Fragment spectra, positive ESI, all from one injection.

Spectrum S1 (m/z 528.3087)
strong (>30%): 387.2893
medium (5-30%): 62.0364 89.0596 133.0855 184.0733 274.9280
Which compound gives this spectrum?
Ion formula probably C27H47NO7P+. Class: Glycerophospholipids. Estimated probability 0.78. RT = 268 s Collision energy 23.
Peaks:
  184.0733: C5H15NO4P+
  387.2893: C25H39O3+

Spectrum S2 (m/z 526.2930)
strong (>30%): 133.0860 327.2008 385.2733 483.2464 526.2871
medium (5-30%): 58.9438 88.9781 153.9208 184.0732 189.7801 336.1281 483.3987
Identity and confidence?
Ion formula probably C27H45NO7P+. Estimated probability 0.74. RT = 268 s Collision energy 23.
Peaks:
  184.0732: C5H15NO4P+
  385.2733: C25H37O3+
  526.2871: C27H45NO7P+ (precursor)

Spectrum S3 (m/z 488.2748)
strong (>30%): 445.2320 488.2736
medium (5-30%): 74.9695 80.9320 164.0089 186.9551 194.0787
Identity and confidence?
Likely the lipid LPE 17:1 (C22H44NO7P, [M+Na]+). Estimated probability 0.74. RT = 268 s Collision energy 23.
Peaks:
  164.0089: C2H8NNaO4P+
  194.0787: C8H13NNaO3+
  445.2320: C20H39NaO7P+
  488.2736: C22H44NNaO7P+ (precursor)

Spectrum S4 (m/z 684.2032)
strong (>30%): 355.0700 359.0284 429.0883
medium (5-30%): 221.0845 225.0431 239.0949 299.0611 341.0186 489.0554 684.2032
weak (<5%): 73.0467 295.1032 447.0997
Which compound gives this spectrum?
Reads as siloxane background ion. Estimated probability 0.95. RT = 268 s Collision energy 23.

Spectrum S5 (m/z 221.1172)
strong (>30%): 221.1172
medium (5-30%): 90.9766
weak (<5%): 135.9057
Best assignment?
Ion formula probably C13H17O3+. This scan alone may not settle the call. The spectrum may be mixed. RT = 269 s Collision energy 23.

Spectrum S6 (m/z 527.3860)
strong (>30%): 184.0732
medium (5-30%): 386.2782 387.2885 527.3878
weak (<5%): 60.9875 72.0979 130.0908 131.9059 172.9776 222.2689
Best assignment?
Ranked ion formulas (unconfirmed): C30H56O5P+, score 0.19. RT = 269 s Collision energy 23.

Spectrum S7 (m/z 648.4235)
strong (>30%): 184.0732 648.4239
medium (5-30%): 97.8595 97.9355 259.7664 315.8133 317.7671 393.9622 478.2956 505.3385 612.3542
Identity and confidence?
Ion formula probably C33H63NO9P+. Estimated probability 0.63. RT = 269 s Collision energy 23.
Peaks:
  184.0732: C5H15NO4P+
  648.4239: C33H63NO9P+ (precursor)

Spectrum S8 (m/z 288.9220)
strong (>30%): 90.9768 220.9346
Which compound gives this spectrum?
Reads as inorganic or metal-containing ion. This scan alone may not settle the call. Estimated probability 0.78. RT = 270 s Collision energy 23.

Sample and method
Sample origin: Homo sapiens
MS platform: Thermo Orbitrap Exploris 240
This injection: strain: HFF-hTERT fibroblasts; material: cultured fibroblast cells; time: 72 hours post infection; treatment: mock infection; sample source: Primary human fibroblast cells (HFF); chromatography: Reversed phase; Phenomenex Kinetex C18 (100 x 2.1mm,2.6um)
Data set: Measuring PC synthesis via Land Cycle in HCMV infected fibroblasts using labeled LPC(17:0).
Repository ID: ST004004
